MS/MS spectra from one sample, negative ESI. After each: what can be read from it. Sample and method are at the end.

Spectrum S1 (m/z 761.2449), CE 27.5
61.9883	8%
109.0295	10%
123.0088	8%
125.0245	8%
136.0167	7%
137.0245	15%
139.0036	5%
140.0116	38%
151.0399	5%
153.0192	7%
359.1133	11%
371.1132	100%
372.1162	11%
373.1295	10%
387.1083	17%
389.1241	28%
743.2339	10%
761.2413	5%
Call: By mass alone: 125.0245 C6H5O3-, 109.0295 C6H5O2-. No confident formula. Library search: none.

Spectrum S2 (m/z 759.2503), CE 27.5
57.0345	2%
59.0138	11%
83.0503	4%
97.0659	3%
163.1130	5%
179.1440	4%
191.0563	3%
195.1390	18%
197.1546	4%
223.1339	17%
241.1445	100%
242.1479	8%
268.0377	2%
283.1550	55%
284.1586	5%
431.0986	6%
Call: Ranked ion formulas (unconfirmed): C37H43O17-, score 0.87. If right, neutral C37H44O17, [M-H]-. Under C37H43O17-: peaks explained: 431.0986 C21H19O10-, 283.1550 C15H23O5-, 241.1445 C13H21O4-, 223.1339 C13H19O3-, 195.1390 C12H19O2-, 179.1440 C12H19O-, 163.1130 C11H15O-, 83.0503 C5H7O-, 59.0138 C2H3O2-. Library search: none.

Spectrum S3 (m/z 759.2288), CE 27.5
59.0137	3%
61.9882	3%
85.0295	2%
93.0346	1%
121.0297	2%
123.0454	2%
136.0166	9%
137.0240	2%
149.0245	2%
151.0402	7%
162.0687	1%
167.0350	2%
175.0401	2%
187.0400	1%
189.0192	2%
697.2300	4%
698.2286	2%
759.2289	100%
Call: By mass alone: 123.0454 C7H7O2-, 93.0346 C6H5O-, 85.0295 C4H5O2-, 59.0137 C2H3O2-. Ranked ion formulas (unconfirmed): C32H43N2O17S-, score 0.15. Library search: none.

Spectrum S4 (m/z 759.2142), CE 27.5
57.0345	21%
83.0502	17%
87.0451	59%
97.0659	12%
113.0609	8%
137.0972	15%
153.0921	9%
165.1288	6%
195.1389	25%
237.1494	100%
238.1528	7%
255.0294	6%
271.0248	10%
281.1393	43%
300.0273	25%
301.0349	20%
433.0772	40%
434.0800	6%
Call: By mass alone: 165.1288 C11H17O-, 137.0972 C9H13O-, 113.0609 C6H9O2-, 97.0659 C6H9O-, 87.0451 C4H7O2-, 83.0502 C5H7O-, 57.0345 C3H5O-. No confident formula. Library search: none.

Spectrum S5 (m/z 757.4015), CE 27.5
59.0138	10% <C2H3O2->
61.9881	8%
71.0138	3%
85.0296	4% <C4H5O2->
137.0248	4% <C7H5O3->
149.0609	7% <C9H9O2->
150.0687	36% <C9H10O2-•>
163.0765	12% <C10H11O2->
164.0841	8%
179.1082	12% <C11H15O2->
299.0204	5%
329.2328	5%
448.3185	7%
463.3407	9%
491.3397	5% <C29H47O6->
509.3485	21% <C29H49O7->
713.4119	100% <C37H61O13->
714.4161	24%
Call: Tentative composition C38H61O15-.

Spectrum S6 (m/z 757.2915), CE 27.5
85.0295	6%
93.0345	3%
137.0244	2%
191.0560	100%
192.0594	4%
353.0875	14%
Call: By mass alone: 85.0295 C4H5O2-. Ranked ion formulas (unconfirmed): C29H50N4O17P-, score 0.22. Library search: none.

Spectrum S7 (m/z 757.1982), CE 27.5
89.0244	4%
117.0346	9% <C8H5O->
134.0374	46% <C8H6O2-•>
149.0453	16% <C5H9O5->
149.0602	3%
163.0400	2%
193.0504	48% <C10H9O4->
194.0539	2%
269.0434	2%
283.0610	38% <C16H11O5->
284.0638	3%
311.0558	70% <C17H11O6->
312.0595	8%
323.0573	3%
325.0938	8% <C15H17O8->
341.0662	8%
431.0980	100% <C21H19O10->
432.1011	13%
Call: C36H37O18-; most likely C36H38O18 as [M-H]-. No structure assigned.

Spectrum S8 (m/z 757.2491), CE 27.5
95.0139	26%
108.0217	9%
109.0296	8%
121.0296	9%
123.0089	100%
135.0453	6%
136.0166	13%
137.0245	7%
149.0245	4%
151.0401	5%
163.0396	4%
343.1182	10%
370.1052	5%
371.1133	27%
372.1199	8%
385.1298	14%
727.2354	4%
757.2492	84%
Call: By mass alone: 109.0296 C6H5O2-, 95.0139 C5H3O2-. No confident formula. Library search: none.

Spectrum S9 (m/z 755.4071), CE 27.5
59.0138	61% <C2H3O2->
61.9883	6%
71.0138	45% <C3H3O2->
73.0294	12% <C3H5O2->
85.0295	22% <C4H5O2->
89.0245	12% <C3H5O3->
101.0244	28% <C4H5O3->
113.0246	17% <C5H5O3->
125.0244	7% <C6H5O3->
191.0560	14% <C7H11O6->
345.3014	6% <C20H41O4->
507.3531	9%
651.3953	100%
652.3987	20%
669.4064	62% <C32H61O14->
670.4063	14%
711.4173	37% <C34H63O15->
712.4204	10%
Call: C35H63O17-; most likely C35H64O17 as [M-H]-. No structure assigned.

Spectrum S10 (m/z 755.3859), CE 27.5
59.0138	4%
61.9883	5%
149.0608	7% <C9H9O2->
150.0687	44% <C9H10O2-•>
151.0724	2%
163.0766	13% <C10H11O2->
164.0845	7%
178.1002	3%
179.1078	13% <C11H15O2->
327.2171	6%
446.3026	8%
461.3268	9% <C28H45O5->
489.3219	2%
506.3258	3%
507.3320	20%
508.3358	4%
711.3956	100% <C37H59O13->
712.3990	23%
Call: C38H59O15-; most likely C38H60O15 as [M-H]-. No structure assigned.

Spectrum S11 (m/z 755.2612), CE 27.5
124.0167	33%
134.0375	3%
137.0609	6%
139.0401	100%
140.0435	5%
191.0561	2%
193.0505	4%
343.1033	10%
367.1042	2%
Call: Ranked ion formulas (unconfirmed): C31H47O21-, score 0.81. If right, neutral C31H48O21, [M-H]-. Under C31H47O21-: assigned ions: 343.1033 C15H19O9-, 139.0401 C7H7O3-, 137.0609 C8H9O2-. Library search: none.

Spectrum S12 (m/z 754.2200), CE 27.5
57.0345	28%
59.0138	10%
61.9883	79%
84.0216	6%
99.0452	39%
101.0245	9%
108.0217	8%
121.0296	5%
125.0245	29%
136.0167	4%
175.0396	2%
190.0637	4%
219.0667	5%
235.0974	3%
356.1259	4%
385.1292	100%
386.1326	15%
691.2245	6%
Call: Ranked ion formulas (unconfirmed): C33H40NO19-, score 0.84. Under C33H40NO19-: main product ions: 385.1292 C21H21O7-, 219.0667 C12H11O4-, 125.0245 C6H5O3-, 121.0296 C7H5O2-, 101.0245 C4H5O3-, 99.0452 C5H7O2-, 59.0138 C2H3O2-, 57.0345 C3H5O-. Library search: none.

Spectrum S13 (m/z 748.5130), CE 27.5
59.0138	25% <C2H3O2->
61.9880	3%
70.0896	5%
70.0935	5%
71.0138	14% <C3H3O2->
89.0245	19% <C3H5O3->
101.0244	10% <C4H5O3->
113.0241	6% <C5H5O3->
119.0348	9% <C4H7O4->
179.0552	5%
225.2215	6%
271.2274	4%
279.2318	3%
532.4727	17%
550.4838	5% <C34H64NO4->
712.5371	100% <C40H74NO9->
713.5409	28%
748.5117	37% <precursor>
Call: A weak lead: HexCer 34:2;O3, C40H75NO9, [M+Cl]-.

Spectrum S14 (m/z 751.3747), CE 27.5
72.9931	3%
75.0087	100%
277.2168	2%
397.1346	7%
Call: By mass alone: 75.0087 C2H3O3-. Ranked ion formulas (unconfirmed): C40H55N4O8S-, score 0.13. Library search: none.

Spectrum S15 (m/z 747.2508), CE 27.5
59.0138	19% <C2H3O2->
61.9883	8%
93.0345	18% <C6H5O->
111.0453	11% <C6H7O2->
133.0296	30% <C8H5O2->
135.0453	100% <C8H7O2->
137.0243	9% <C7H5O3->
155.0350	9% <C7H7O4->
161.0244	54% <C9H5O3->
179.0350	67% <C9H7O4->
211.0764	35% <C14H11O2->
255.0664	23% <C15H11O4->
273.0764	9%
317.0663	13%
423.1660	13% <C21H27O9->
585.1972	67% <C30H33O12->
586.1991	14%
747.2496	59% <precursor>
Call: C36H43O17-; most likely C36H44O17 as [M-H]-. No structure assigned.

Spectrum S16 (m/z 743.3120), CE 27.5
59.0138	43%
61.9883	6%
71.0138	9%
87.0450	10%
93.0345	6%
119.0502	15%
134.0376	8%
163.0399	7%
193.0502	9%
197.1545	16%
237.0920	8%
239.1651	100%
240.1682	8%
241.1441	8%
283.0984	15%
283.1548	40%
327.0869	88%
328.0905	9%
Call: By mass alone: 93.0345 C6H5O-, 87.0450 C4H7O2-, 71.0138 C3H3O2-, 59.0138 C2H3O2-. No confident formula. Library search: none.

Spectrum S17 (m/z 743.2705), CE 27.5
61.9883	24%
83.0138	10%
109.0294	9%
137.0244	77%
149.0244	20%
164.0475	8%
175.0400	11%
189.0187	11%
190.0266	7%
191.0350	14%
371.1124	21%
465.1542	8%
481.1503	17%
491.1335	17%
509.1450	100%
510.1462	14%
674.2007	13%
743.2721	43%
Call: By mass alone: 149.0244 C8H5O3-, 137.0244 C7H5O3-, 109.0294 C6H5O2-, 83.0138 C4H3O2-. Commonly read as 137.0244 (hydroxybenzoate), though other structures fit. No confident formula. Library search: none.

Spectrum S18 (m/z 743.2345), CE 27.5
69.0346	3%
109.0295	12% <C6H5O2->
121.0296	6% <C7H5O2->
123.0453	5% <C7H7O2->
125.0246	3%
136.0165	5%
137.0245	19% <C7H5O3->
147.0448	2%
159.0453	4%
175.0400	4% <C10H7O3->
176.0478	11% <C10H8O3-•>
187.0401	7% <C11H7O3->
341.1031	24% <C19H17O6->
342.1058	3%
343.1169	2%
371.1134	100% <C20H19O7->
372.1168	12%
373.1281	2%
Call: Tentative composition C40H39O14-.

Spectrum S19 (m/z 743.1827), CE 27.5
119.0502	3%
133.0295	11% <C8H5O2->
163.0400	6% <C9H7O3->
175.0399	3%
284.0325	10%
285.0401	8%
297.0402	15% <C16H9O6->
298.0479	9%
299.0558	19%
311.0564	2%
327.0508	94% <C17H11O7->
328.0542	10%
339.0508	4%
357.0614	24% <C18H13O8->
358.0653	3%
369.0614	3%
447.0930	100% <C21H19O11->
448.0965	14%
Call: C35H35O18-; most likely C35H36O18 as [M-H]-. No structure assigned.

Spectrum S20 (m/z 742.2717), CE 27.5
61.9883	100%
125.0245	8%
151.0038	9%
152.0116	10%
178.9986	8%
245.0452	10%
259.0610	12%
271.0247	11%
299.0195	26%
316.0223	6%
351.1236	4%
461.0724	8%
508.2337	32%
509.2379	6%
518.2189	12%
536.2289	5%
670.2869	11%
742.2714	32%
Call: By mass alone: 125.0245 C6H5O3-. No confident formula. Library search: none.

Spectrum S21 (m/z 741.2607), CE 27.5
59.0138	100% <C2H3O2->
71.0138	61% <C3H3O2->
85.0294	14% <C4H5O2->
89.0244	79% <C3H5O3->
101.0244	31% <C4H5O3->
113.0245	25% <C5H5O3->
119.0351	33% <C4H7O4->
119.0498	13% <C8H7O->
161.0455	15% <C6H9O5->
163.0401	26% <C9H7O3->
179.0560	80% <C6H11O6->
191.0561	50% <C7H11O6->
203.0715	10% <C12H11O3->
337.0929	10% <C16H17O8->
339.1237	41% <C20H19O5->
489.1773	14% <C25H29O10->
501.1763	50% <C26H29O10->
519.1869	15% <C26H31O11->
Call: C34H45O18-; most likely C32H42O16 as [M+CH3COO]-. No structure assigned.

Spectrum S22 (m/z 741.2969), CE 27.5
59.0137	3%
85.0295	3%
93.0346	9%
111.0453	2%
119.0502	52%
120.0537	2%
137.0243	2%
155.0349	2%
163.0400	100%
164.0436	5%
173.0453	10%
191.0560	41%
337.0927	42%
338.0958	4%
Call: By mass alone: 93.0346 C6H5O-. Ranked ion formulas (unconfirmed): C29H50N4O16P-, score 0.14. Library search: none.

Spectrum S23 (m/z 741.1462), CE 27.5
61.9883	3%
77.0396	3%
121.0296	100% <C7H5O2->
122.0331	3%
165.0193	71% <C8H5O4->
166.0224	3%
181.0658	2%
357.0616	10% <C18H13O8->
741.1443	5% <precursor>
Call: Tentatively O=C(O)c1ccc(C(=O)OCCOC(=O)c2ccc(C(=O)OCCOC(=O)c3ccc(C(=O)OCCOC(=O)c4ccc(C(=O)O)cc4)cc3)cc2)cc1 (C38H30O16, [M-H]-).
Structure candidates for C38H30O16 [M-H]-, most likely first: O=C(O)c1ccc(C(=O)OCCOC(=O)c2ccc(C(=O)OCCOC(=O)c3ccc(C(=O)OCCOC(=O)c4ccc(C(=O)O)cc4)cc3)cc2)cc1 56%; O=C(O)c1cccc(C(=O)OCCOC(=O)c2cccc(C(=O)OCCOC(=O)c3cccc(C(=O)OCCOC(=O)c4cccc(C(=O)O)c4)c3)c2)c1 (in silico) 3%; other 41%

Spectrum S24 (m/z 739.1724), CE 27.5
57.0345	13% <C3H5O->
59.0138	7% <C2H3O2->
85.0295	100% <C4H5O2->
111.0088	8% <C5H3O3->
129.0196	10% <C5H5O4->
133.0297	5% <C8H5O2->
134.0376	5%
135.0453	21% <C8H7O2->
147.0299	12% <C5H7O5->
173.0450	5%
179.0349	22% <C9H7O4->
191.0197	55% <C6H7O7->
191.0560	42% <C7H11O6->
205.0344	6%
209.0299	9% <C6H9O8->
223.0459	33% <C7H11O8->
353.0876	31% <C16H17O9->
385.0766	28%
Call: Tentative composition C32H35O20-.

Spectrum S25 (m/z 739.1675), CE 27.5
109.0295	28% <C6H5O2- (*c1ccc(O)c(O)c1)>
123.0452	10% <C7H7O2->
125.0246	16% <C6H5O3->
133.0295	12% <C8H5O2->
137.0246	19% <C7H5O3->
151.0401	11% <C8H7O3->
161.0245	25% <C9H5O3->
177.0193	100% <C9H5O4->
189.0195	10%
245.0805	11%
289.0718	46% <C15H13O6- (*c1c(O)cc(O)c2c1OC(c1ccc(O)c(O)c1)C(O)C2)>
339.0508	29% <C18H11O7->
435.0713	13%
449.0881	18% <C24H17O9->
451.1031	10% <C24H19O9->
569.1082	9%
587.1194	26% <C31H23O12->
739.1655	21% <precursor>
Call: Likely cinchonain IIa, O=C1CC(c2ccc(O)c(O)c2)c2c(cc(O)c3c2OC(c2ccc(O)c(O)c2)C(O)C3c2c(O)cc(O)c3c2OC(c2ccc(O)c(O)c2)C(O)C3)O1 (C39H32O15, [M-H]-).
Structure candidates for C39H32O15 [M-H]-, most likely first: cinchonain IIa, O=C1CC(c2ccc(O)c(O)c2)c2c(cc(O)c3c2OC(c2ccc(O)c(O)c2)C(O)C3c2c(O)cc(O)c3c2OC(c2ccc(O)c(O)c2)C(O)C3)O1 72%; other 28%

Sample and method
Species named by the depositors: Zanthoxylum armatum
Acquired on: Q Exactive
Dataset: Reference metabolome of Zanthoxylum armatum, several tissues, redundant spectra removed
